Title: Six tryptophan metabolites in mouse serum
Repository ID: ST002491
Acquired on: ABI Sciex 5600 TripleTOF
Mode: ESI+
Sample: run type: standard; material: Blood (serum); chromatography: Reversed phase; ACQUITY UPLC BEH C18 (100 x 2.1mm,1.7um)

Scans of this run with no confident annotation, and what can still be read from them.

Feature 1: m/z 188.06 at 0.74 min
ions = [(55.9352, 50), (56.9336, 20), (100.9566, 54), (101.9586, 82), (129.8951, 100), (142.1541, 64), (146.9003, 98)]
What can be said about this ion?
Likely inorganic or metal-containing ion. (p = 0.80)

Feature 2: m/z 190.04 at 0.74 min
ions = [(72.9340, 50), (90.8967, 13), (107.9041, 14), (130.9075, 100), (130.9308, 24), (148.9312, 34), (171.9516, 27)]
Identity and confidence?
Likely inorganic or metal-containing ion. A better scan would help confirm this. (p = 0.78)

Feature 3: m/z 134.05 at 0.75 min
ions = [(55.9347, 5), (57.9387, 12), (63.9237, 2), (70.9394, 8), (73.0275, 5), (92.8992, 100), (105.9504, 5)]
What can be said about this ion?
Likely inorganic or metal-containing ion. (p = 0.80)

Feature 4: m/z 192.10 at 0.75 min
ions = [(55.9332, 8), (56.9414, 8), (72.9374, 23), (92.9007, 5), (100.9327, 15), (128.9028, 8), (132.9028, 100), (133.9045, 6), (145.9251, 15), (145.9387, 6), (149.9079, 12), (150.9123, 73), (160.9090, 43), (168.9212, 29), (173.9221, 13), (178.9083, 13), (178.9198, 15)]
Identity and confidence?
Likely inorganic or metal-containing ion. (p = 0.80)

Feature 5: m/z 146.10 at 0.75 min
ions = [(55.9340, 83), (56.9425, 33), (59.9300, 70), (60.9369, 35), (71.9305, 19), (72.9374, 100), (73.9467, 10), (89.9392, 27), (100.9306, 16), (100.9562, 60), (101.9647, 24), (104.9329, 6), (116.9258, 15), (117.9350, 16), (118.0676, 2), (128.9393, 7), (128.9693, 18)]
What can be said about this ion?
Likely inorganic or metal-containing ion. (p = 0.80)

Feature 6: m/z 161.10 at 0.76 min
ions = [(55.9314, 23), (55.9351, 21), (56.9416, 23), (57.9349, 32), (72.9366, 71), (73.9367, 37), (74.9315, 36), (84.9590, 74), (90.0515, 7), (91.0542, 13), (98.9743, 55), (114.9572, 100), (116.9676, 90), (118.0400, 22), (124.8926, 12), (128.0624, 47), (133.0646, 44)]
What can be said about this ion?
Likely inorganic or metal-containing ion. A better scan would help confirm this. (p = 0.78)

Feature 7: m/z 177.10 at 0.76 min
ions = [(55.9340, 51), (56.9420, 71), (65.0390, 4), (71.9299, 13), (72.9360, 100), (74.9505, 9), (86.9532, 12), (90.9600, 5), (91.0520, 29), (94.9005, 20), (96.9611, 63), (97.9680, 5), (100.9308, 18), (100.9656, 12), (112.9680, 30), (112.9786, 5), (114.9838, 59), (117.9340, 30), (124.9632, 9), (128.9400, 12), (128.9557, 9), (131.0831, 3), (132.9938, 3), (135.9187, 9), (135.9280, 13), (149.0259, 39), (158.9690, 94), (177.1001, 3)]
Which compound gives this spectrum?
Likely inorganic or metal-containing ion. (p = 0.80)

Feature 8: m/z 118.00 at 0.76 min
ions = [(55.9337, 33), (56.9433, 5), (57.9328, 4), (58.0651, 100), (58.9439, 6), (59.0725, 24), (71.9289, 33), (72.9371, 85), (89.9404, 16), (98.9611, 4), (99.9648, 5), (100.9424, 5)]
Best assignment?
Likely inorganic or metal-containing ion. (p = 0.80)

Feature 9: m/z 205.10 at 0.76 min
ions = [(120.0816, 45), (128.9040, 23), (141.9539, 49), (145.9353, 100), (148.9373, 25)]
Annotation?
Likely inorganic or metal-containing ion. A better scan would help confirm this. (p = 0.78)

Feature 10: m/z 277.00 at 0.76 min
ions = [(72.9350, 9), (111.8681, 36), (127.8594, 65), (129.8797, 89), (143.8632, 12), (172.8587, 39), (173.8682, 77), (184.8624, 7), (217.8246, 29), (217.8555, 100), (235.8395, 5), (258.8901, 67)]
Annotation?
Likely inorganic or metal-containing ion. (p = 0.80)

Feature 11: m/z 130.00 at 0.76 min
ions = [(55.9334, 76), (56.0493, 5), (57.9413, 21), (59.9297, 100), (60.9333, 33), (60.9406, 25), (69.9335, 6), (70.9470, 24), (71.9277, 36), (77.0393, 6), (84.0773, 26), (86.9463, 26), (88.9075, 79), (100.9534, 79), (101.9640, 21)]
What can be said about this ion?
Likely inorganic or metal-containing ion. (p = 0.80)

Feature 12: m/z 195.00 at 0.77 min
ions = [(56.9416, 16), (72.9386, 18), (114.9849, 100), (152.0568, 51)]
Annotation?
Likely inorganic or metal-containing ion. (p = 0.80)

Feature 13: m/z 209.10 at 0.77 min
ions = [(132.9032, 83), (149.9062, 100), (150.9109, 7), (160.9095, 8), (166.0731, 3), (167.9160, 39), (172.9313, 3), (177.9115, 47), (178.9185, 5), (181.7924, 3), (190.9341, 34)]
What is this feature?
Likely inorganic or metal-containing ion. (p = 0.80)

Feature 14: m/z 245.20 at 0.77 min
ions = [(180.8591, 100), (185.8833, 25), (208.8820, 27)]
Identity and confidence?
Likely inorganic or metal-containing ion. A better scan would help confirm this. (p = 0.78)

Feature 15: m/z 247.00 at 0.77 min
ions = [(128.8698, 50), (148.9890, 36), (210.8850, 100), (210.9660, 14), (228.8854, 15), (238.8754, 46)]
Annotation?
Likely inorganic or metal-containing ion. A better scan would help confirm this. (p = 0.78)
